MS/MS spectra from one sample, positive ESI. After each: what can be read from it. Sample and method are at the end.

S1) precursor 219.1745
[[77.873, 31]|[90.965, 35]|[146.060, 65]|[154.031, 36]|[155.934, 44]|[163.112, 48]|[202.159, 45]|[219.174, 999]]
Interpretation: Ion formula probably C15H23O+. A better scan would help confirm this. Eluted at 3.5 min.

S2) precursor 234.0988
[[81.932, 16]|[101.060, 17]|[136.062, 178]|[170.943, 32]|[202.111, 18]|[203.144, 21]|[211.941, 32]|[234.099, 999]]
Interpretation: Ion formula probably C10H12N5O2+. A better scan would help confirm this. Confidence 0.80. Eluted at 3.5 min.
Assigned peaks: 101.060 C5H9O2+; 136.062 C5H6N5+; 234.099 precursor

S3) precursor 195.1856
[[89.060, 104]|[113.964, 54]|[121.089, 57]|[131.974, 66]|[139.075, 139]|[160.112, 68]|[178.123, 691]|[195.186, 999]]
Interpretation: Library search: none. No confident formula. Eluted at 3.5 min.

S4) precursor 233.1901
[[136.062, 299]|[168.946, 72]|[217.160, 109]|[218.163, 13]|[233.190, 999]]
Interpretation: Ion formula probably C16H25O+. A better scan would help confirm this. Eluted at 3.5 min.

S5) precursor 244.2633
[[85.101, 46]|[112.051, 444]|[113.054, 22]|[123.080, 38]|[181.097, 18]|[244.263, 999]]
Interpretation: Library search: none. No confident formula. By mass alone: 85.101 C6H13+. Eluted at 3.6 min.

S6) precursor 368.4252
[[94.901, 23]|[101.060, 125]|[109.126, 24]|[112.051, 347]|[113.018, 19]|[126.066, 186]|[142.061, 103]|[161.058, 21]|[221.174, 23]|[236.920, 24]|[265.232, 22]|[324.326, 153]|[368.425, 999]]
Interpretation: Ion formula probably C25H54N+. A better scan would help confirm this. Eluted at 3.6 min.

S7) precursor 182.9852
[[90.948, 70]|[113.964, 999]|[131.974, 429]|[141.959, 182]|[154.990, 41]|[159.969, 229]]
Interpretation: Reads as inorganic or metal-containing ion. Confidence 0.80. Eluted at 3.6 min.

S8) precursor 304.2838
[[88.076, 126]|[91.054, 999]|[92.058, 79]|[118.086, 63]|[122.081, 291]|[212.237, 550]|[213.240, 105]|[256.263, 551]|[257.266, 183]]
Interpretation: Ion formula probably C17H38NO3+. A better scan would help confirm this. Confidence 0.71. Eluted at 3.6 min.
Assigned peaks: 88.076 C4H10NO+; 91.054 C7H7+; 118.086 C5H12NO2+; 122.081 C4H12NO3+; 212.237 C14H30N+; 256.263 C16H34NO+

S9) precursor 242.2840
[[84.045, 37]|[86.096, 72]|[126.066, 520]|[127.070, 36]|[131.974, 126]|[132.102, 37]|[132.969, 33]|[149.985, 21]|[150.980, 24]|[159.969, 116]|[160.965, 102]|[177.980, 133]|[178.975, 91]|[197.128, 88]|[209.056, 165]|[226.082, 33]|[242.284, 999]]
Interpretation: Ion formula C16H36N+; adduct and structure open. A better scan would help confirm this. Much of the strong signal is not assigned to this ion. Eluted at 3.6 min.

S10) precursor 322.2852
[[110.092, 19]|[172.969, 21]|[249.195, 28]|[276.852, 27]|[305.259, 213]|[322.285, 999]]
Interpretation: Ion C19H36N3O+, likely [M+H]+ of C19H35N3O; structure open. Confidence 0.82. Eluted at 3.6 min.
Assigned peaks: 305.259 C19H33N2O+; 322.285 precursor
Chance of each structure for C19H35N3O [M+H]+: CC(C)CN1CCC(CNC(=O)C2CC3CCCC(C2)C3N)C1 (0.13); CC(C)CN1CCCC1CNC(=O)C1CC2CCCC(C1)C2N (0.04); CCN1CCC(CCNC(=O)C2CC3CCCC(C2)C3N)CC1 (0.03); none of these (0.80)

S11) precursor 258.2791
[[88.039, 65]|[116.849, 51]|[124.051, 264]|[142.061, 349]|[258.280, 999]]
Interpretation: Ion formula probably C16H36NO+. Eluted at 3.6 min.

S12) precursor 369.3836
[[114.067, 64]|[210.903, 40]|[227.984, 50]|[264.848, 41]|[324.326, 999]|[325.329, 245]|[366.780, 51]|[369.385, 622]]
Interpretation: Ion C23H49N2O+, likely [M+H]+ of C23H48N2O; structure open. Confidence 0.75. Eluted at 3.6 min.
Assigned peaks: 324.326 C21H42NO+; 369.385 precursor
Chance of each structure for C23H48N2O [M+H]+: Stearamidopropyl dimethylamine, CCCCCCCCCCCCCCCCCC(=O)NCCCN(C)C (0.46); N-[3-(dimethylamino)propyl]-16-methylheptadecanamide, CC(C)CCCCCCCCCCCCCCC(=O)NCCCN(C)C (0.15); N-[1-(dimethylamino)propan-2-yl]octadecanamide, CCCCCCCCCCCCCCCCCC(=O)NC(C)CN(C)C (0.05); none of these (0.34)

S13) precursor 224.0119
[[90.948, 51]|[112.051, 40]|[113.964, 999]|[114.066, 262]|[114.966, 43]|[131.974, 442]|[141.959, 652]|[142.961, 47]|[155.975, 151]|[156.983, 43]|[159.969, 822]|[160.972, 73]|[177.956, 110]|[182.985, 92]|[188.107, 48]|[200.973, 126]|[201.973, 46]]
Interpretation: Reads as inorganic or metal-containing ion. Confidence 0.80. Eluted at 3.7 min.

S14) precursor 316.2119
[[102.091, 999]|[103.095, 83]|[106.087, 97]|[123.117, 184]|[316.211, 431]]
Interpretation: Ion C16H30NO5+, likely [M+H]+ of C16H29NO5; structure open. Confidence 0.90. Eluted at 3.7 min.
Assigned peaks: 102.091 C5H12NO+; 106.087 C4H12NO2+; 123.117 C9H15+; 316.211 precursor
Chance of each structure for C16H29NO5 [M+H]+: COC(=O)CCC(=O)OCCN1C(C)(C)CC(O)CC1(C)C (0.11); CC1(C)CC(OC(=O)CCCC(=O)O)CC(C)(C)N1CCO (in silico) (0.03); COC(=O)CCC(=O)OC1CC(C)(C)N(CCO)C(C)(C)C1 (in silico) (0.03); none of these (0.83)

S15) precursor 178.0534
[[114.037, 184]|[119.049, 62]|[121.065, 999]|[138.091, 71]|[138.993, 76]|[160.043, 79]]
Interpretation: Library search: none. No confident formula. Mass differences fit CH2O2 + H2O to 114.037. Eluted at 3.7 min.

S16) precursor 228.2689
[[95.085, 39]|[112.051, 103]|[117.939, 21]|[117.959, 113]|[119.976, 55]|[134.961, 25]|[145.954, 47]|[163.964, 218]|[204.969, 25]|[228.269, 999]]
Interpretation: Ion formula probably C15H34N+. Eluted at 3.7 min.

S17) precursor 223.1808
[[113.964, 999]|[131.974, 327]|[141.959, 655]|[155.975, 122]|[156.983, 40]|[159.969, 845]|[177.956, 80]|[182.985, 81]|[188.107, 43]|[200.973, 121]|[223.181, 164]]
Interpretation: Reads as inorganic or metal-containing ion. Confidence 0.80. Eluted at 3.7 min.

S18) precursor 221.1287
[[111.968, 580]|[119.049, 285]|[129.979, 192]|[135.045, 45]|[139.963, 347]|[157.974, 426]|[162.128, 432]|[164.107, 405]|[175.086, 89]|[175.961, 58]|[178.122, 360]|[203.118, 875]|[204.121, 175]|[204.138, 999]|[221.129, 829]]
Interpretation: Ion C12H17N2O2+, likely [M+H]+ of C12H16N2O2; structure open. Eluted at 3.8 min.

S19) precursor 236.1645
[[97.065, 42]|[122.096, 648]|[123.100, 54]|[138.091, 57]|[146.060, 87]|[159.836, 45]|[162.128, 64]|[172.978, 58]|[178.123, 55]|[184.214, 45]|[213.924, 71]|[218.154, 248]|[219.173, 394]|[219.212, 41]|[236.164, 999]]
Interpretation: Ion C14H22NO2+, likely [M+H]+ of C14H21NO2; structure open. Confidence 0.71. Eluted at 3.8 min.
Assigned peaks: 97.065 C6H9O+; 122.096 C8H12N+; 138.091 C8H12NO+; 162.128 C11H16N+; 178.123 C11H16NO+; 218.154 C14H20NO+; 236.164 precursor

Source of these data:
Species: Homo sapiens
Instrument: Q Exactive
Study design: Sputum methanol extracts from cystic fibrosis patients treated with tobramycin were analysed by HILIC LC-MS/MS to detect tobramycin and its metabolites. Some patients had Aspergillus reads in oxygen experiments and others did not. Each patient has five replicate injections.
This injection: clinical group: cystic fibrosis; treatment: tobramycin; material: sputum; aspergillus reads: absent; extract: methanol, then water/methanol 4:1; method: HILIC positive DDA Q Exactive
Title: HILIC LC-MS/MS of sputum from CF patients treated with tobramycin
